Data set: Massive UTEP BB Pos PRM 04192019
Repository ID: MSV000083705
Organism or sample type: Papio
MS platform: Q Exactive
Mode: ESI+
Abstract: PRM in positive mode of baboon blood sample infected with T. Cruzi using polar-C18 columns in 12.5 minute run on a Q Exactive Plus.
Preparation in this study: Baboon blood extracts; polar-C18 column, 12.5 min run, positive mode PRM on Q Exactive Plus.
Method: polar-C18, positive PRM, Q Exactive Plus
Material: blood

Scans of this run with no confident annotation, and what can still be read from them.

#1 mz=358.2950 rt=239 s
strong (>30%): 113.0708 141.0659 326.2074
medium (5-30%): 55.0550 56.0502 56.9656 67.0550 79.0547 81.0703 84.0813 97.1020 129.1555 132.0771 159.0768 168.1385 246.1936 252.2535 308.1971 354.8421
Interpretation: Best ion formula, uncertain: C20H40NO4+. A better scan would help confirm this.

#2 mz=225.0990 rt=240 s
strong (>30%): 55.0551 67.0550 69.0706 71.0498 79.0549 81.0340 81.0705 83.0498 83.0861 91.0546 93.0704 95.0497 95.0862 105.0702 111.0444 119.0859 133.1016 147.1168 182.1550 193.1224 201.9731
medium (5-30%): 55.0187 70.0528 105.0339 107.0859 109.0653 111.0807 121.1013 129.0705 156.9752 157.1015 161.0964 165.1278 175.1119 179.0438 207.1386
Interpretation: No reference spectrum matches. Formula: undetermined. Fragments with one fitting formula: 157.1015 C12H13+, 133.1016 C10H13+, 129.0705 C10H9+, 121.1013 C9H13+, 119.0859 C9H11+, 107.0859 C8H11+, 105.0702 C8H9+, 95.0862 C7H11+, 93.0704 C7H9+, 91.0546 C7H7+, 83.0861 C6H11+, 81.0705 C6H9+, 79.0549 C6H7+, 69.0706 C5H9+, 67.0550 C5H7+, 55.0551 C4H7+, 55.0187 C3H3O+. Often a marker: 91.0546 (benzyl or tropylium); isomers are possible.

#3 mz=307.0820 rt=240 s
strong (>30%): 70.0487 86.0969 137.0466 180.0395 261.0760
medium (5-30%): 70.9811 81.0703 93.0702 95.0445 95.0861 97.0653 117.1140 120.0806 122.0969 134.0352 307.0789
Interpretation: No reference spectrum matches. Formula: undetermined. Neutral losses: CH2O2 to 261.0760. Fragments with one fitting formula: 122.0969 C8H12N+, 117.1140 C4H13N4+, 95.0861 C7H11+, 93.0702 C7H9+, 86.0969 C5H12N+, 81.0703 C6H9+. Often a marker: 86.0969 (leucine or isoleucine immonium); isomers are possible.

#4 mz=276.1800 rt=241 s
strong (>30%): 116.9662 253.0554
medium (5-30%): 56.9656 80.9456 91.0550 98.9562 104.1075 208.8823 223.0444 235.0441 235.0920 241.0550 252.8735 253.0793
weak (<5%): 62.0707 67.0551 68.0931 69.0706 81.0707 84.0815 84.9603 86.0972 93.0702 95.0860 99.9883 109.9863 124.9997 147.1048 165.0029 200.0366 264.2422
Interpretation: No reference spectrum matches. Formula: undetermined. Fragments with one fitting formula: 104.1075 C5H14NO+, 91.0550 C7H7+.

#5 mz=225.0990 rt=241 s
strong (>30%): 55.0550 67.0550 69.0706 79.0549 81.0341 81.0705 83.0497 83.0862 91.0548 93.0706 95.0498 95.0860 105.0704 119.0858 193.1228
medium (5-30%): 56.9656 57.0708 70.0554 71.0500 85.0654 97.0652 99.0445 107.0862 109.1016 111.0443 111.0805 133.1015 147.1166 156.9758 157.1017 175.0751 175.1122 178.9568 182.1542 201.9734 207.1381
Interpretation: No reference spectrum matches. Formula: undetermined. Fragments with one fitting formula: 157.1017 C12H13+, 133.1015 C10H13+, 119.0858 C9H11+, 109.1016 C8H13+, 107.0862 C8H11+, 105.0704 C8H9+, 95.0860 C7H11+, 93.0706 C7H9+, 91.0548 C7H7+, 83.0862 C6H11+, 81.0705 C6H9+, 79.0549 C6H7+, 69.0706 C5H9+, 67.0550 C5H7+, 57.0708 C4H9+, 55.0550 C4H7+. Often a marker: 91.0548 (benzyl or tropylium); isomers are possible.

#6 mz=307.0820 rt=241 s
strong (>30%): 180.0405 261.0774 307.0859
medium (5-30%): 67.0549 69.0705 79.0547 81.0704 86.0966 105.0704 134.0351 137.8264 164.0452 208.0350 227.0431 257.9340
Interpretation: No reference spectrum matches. Formula: undetermined. Neutral losses: CH2O2 to 261.0774. Fragments with one fitting formula: 105.0704 C8H9+, 86.0966 C5H12N+, 81.0704 C6H9+, 79.0547 C6H7+, 69.0705 C5H9+, 67.0549 C5H7+. Often a marker: 86.0966 (leucine or isoleucine immonium); isomers are possible.

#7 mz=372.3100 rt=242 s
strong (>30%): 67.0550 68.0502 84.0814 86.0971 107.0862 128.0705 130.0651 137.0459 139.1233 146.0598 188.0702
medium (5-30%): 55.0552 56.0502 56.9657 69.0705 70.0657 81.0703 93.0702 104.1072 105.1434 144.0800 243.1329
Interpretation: Best ion formula, uncertain: C21H42NO4+. A better scan would help confirm this. Confidence 0.88.
Assigned peaks: 144.0800 C10H10N+; 130.0651 C9H8N+; 128.0705 C6H10NO2+; 107.0862 C8H11+; 104.1072 C5H14NO+; 93.0702 C7H9+; 86.0971 C5H12N+; 84.0814 C5H10N+; 81.0703 C6H9+; 70.0657 C4H8N+; 69.0705 C5H9+; 68.0502 C4H6N+; 67.0550 C5H7+; 56.0502 C3H6N+; 55.0552 C4H7+

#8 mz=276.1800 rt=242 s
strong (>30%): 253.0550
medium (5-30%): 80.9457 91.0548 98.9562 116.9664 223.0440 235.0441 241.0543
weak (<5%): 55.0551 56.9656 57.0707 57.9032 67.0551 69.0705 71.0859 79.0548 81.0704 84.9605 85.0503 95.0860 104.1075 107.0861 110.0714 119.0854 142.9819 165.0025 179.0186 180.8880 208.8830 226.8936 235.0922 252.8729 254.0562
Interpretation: Best ion formula, uncertain: C13H26NO5+. This spectrum alone may not be enough to confirm it. Much of the strong signal is not assigned to this ion.

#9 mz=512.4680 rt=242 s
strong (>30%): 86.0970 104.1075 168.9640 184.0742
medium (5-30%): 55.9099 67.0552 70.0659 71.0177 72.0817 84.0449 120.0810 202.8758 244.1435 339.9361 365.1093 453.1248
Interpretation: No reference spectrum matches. Formula: undetermined. Fragments with one fitting formula: 120.0810 C8H10N+, 104.1075 C5H14NO+, 86.0970 C5H12N+, 84.0449 C4H6NO+, 72.0817 C4H10N+, 70.0659 C4H8N+, 67.0552 C5H7+. Often a marker: 104.1075 (choline); isomers are possible.

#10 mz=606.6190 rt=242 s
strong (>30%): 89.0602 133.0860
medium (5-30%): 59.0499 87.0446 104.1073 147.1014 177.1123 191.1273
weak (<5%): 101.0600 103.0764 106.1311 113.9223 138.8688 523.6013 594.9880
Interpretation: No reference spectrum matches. Formula: undetermined. Fragments with one fitting formula: 104.1073 C5H14NO+, 89.0602 C4H9O2+, 87.0446 C4H7O2+, 59.0499 C3H7O+. Often a marker: 89.0602 (polyethylene glycol unit); isomers are possible.

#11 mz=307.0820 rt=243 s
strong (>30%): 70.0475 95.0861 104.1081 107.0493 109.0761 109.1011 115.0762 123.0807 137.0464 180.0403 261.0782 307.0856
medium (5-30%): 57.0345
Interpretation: Best ion formula, uncertain: C15H15O7+. A better scan would help confirm this.

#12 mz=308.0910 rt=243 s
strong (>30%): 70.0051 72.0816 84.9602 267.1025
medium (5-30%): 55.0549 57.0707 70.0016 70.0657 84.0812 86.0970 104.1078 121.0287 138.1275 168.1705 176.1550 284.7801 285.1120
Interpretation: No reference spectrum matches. Formula: undetermined. Fragments with one fitting formula: 104.1078 C5H14NO+, 86.0970 C5H12N+, 84.0812 C5H10N+, 72.0816 C4H10N+, 70.0657 C4H8N+, 57.0707 C4H9+, 55.0549 C4H7+. Often a marker: 104.1078 (choline), 84.0812 (lysine or pipecolate immonium); isomers are possible.

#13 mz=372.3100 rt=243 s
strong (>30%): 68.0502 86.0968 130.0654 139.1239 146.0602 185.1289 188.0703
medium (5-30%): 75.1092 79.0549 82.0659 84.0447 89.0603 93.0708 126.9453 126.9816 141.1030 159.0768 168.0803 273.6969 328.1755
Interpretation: Best ion formula, uncertain: C21H42NO4+. A better scan would help confirm this.

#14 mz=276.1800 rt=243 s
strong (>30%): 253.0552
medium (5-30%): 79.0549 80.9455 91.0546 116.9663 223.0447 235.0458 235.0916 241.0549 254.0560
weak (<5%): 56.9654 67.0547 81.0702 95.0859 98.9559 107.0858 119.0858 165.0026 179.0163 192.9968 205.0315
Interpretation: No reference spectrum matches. Formula: undetermined. Fragments with one fitting formula: 91.0546 C7H7+, 79.0549 C6H7+.

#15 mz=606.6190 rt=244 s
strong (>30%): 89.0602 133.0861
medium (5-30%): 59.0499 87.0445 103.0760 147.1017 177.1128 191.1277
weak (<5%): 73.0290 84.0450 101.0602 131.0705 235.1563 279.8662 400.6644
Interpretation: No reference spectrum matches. Formula: undetermined. Fragments with one fitting formula: 89.0602 C4H9O2+, 87.0445 C4H7O2+, 59.0499 C3H7O+. Often a marker: 89.0602 (polyethylene glycol unit); isomers are possible.

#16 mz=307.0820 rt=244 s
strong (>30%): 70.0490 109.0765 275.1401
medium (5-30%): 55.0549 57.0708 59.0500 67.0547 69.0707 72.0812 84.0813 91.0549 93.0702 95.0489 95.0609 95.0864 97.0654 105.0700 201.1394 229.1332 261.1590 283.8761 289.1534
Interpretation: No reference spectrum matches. Formula: undetermined. Fragments with one fitting formula: 109.0765 C6H9N2+, 105.0700 C8H9+, 95.0864 C7H11+, 95.0609 C5H7N2+, 93.0702 C7H9+, 91.0549 C7H7+, 84.0813 C5H10N+, 72.0812 C4H10N+, 69.0707 C5H9+, 67.0547 C5H7+, 59.0500 C3H7O+, 57.0708 C4H9+, 55.0549 C4H7+.
